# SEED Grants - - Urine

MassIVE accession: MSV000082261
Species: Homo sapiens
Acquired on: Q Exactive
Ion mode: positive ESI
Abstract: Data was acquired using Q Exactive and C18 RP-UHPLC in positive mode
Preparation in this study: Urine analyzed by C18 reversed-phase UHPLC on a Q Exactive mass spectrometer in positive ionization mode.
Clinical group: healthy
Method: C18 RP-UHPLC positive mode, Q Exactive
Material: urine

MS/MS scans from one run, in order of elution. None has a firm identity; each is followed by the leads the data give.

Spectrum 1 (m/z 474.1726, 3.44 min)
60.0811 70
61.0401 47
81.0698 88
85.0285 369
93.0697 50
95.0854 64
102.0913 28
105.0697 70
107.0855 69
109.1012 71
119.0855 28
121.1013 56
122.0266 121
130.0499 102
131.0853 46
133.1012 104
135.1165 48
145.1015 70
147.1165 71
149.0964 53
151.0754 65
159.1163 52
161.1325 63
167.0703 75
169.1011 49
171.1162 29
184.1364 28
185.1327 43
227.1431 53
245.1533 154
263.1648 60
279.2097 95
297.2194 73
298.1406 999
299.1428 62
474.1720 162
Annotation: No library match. Ranked ion formulas (unconfirmed): C20H32N3O6S2+ 0.08. Neutral losses: C6H8O6 to 298.1406. Small ions: 161.1325 C12H17+, 159.1163 C12H15+, 149.0964 C10H13O+, 147.1165 C11H15+, 145.1015 C11H13+, 133.1012 C10H13+, 130.0499 C5H8NO3+, 121.1013 C9H13+, 109.1012 C8H13+, 107.0855 C8H11+, 105.0697 C8H9+, 95.0854 C7H11+, 85.0285 C4H5O2+, 81.0698 C6H9+, 60.0811 C3H10N+.

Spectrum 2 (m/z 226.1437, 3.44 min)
57.0703 82 C4H9+
67.0546 15
72.0810 54 C4H10N+
74.0966 42 C4H12N+
79.0544 110 C6H7+
81.0700 62 C6H9+
83.0492 21
84.9597 13
85.0285 48 C4H5O2+
86.0237 171 C3H4NO2+
95.0491 57 C6H7O+
107.0491 190 C7H7O+
109.0648 84 C7H9O+
110.0600 15
117.0701 14
121.0647 13
124.0755 14
135.0440 553
136.0475 23
139.0391 18
142.0863 446 C7H12NO2+
143.0901 18
149.0597 125 C9H9O2+
153.0546 49 C8H9O3+
163.0025 24
163.0753 13
165.0547 65
166.1224 35 C10H16NO+
167.0695 21
170.0811 24 C8H12NO3+
180.1379 32 C11H18NO+
183.1017 21
191.0699 57
208.1331 18
209.0808 90
226.1438 999 C12H20NO3+ (precursor)
Annotation: The ion is C12H20NO3+.

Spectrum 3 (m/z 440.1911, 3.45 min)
57.0703 41 C4H9+
61.0401 71
74.0966 64 C4H12N+
81.0700 22
85.0285 55 C4H5O2+
110.0711 24
114.0663 39
123.0440 218 C7H7O2+
138.0670 24
141.0179 66 C6H5O4+
142.1226 50 C8H16NO+
149.0600 114 C9H9O2+
150.0678 22
151.0754 409 C9H11O2+
163.0750 21
175.0753 77 C11H11O2+
191.0699 39
217.0864 36
218.1303 21
229.1226 36
246.1248 61
247.0964 31
247.1323 77 C15H19O3+
252.0536 36
264.1343 175 C15H20O4+•
264.1591 999 C15H22NO3+
265.1403 22
265.1646 64
270.0623 40
330.1463 24
Annotation: C21H30NO9+; most likely C21H29NO9 as [M+H]+. No structure assigned.

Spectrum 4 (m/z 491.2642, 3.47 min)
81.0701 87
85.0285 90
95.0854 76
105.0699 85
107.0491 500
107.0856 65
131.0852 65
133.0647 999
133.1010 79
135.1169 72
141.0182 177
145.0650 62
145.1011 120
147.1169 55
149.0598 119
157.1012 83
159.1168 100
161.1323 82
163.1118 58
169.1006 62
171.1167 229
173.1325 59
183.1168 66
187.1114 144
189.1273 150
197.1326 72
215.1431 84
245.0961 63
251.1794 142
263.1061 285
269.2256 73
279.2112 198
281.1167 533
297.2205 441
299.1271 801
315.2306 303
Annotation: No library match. Ranked ion formulas (unconfirmed): C27H39O8+ 0.80. Under C27H39O8+: fragment formulas: 315.2306 C21H31O2+, 299.1271 C18H19O4+, 297.2205 C21H29O+, 279.2112 C21H27+, 269.2256 C20H29+, 263.1061 C18H15O2+, 251.1794 C19H23+, 245.0961 C18H13O+, 215.1431 C15H19O+, 197.1326 C15H17+, 189.1273 C13H17O+, 187.1114 C13H15O+, 183.1168 C14H15+, 173.1325 C13H17+, 171.1167 C13H15+, 169.1006 C13H13+, 163.1118 C11H15O+, 161.1323 C12H17+, 159.1168 C12H15+, 157.1012 C12H13+, 149.0598 C9H9O2+, 147.1169 C11H15+, 145.1011 C11H13+, 145.0650 C10H9O+, 141.0182 C6H5O4+, 135.1169 C10H15+, 133.1010 C10H13+, 133.0647 C9H9O+, 131.0852 C10H11+, 107.0856 C8H11+, 107.0491 C7H7O+, 105.0699 C8H9+, 95.0854 C7H11+, 85.0285 C4H5O2+, 81.0701 C6H9+.

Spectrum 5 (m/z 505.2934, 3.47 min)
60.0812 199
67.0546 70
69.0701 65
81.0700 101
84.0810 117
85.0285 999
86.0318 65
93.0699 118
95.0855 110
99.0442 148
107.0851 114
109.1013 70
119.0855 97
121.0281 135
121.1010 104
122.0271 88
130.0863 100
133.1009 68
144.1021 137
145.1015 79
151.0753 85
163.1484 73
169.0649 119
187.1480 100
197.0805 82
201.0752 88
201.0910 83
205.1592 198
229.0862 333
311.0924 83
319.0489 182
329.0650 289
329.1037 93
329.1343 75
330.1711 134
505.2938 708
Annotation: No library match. Formula: undetermined. Small ions: 163.1484 C12H19+, 145.1015 C11H13+, 144.1021 C7H14NO2+, 133.1009 C10H13+, 130.0863 C6H12NO2+, 121.1010 C9H13+, 119.0855 C9H11+, 109.1013 C8H13+, 107.0851 C8H11+, 99.0442 C5H7O2+, 95.0855 C7H11+, 93.0699 C7H9+, 85.0285 C4H5O2+, 84.0810 C5H10N+, 81.0700 C6H9+, 69.0701 C5H9+, 67.0546 C5H7+, 60.0812 C3H10N+.

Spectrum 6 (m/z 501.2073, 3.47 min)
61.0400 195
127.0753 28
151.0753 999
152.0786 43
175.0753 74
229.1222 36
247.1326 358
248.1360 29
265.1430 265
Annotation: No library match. Ranked ion formulas (unconfirmed): C22H33N2O11+ 0.57. Under C22H33N2O11+: main product ions: 265.1430 C15H21O4+, 247.1326 C15H19O3+, 175.0753 C11H11O2+, 151.0753 C9H11O2+.

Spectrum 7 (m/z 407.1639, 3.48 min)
69.0715 57
81.0714 41
84.0822 36
86.0979 162
88.0407 135
105.0349 40
112.0771 155
135.1167 71 C10H15+
149.1325 27
153.0182 29
155.0161 29
177.0369 34
177.1275 41 C12H17O+
187.0385 34
189.0545 216 C11H9O3+
190.0579 49
191.0161 29
193.0316 84 C10H9O2S+
195.1378 60 C12H19O2+
203.0701 85 C12H11O3+
205.0317 62 C11H9O2S+
231.0657 102 C13H11O4+
231.1356 36
233.0266 999 C12H9O3S+
234.0300 61
235.0422 110 C12H11O3S+
259.0419 50 C14H11O3S+
269.1894 41 C19H25O+
274.1434 393 C16H20NO3+
275.1466 151
276.0685 98 C14H14NO3S+
294.0786 99 C14H16NO4S+
318.1154 82 C17H20NO3S+
322.0739 172 C15H16NO5S+
344.1320 29
407.1592 142 C20H27N2O5S+ (precursor)
Annotation: Best ion formula, uncertain: C20H27N2O5S+. This scan alone may not settle the call.

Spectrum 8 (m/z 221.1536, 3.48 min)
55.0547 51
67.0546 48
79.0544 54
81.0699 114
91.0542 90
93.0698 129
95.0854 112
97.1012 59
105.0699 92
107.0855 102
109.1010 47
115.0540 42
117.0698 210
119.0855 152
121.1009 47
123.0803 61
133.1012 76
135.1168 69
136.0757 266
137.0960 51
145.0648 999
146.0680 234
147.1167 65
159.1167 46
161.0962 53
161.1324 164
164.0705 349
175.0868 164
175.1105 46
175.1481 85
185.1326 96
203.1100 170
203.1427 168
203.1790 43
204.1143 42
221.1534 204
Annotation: C14H21O2+; most likely C14H20O2 as [M+H]+. No structure assigned. Some main peaks are unassigned, so the spectrum may be mixed.
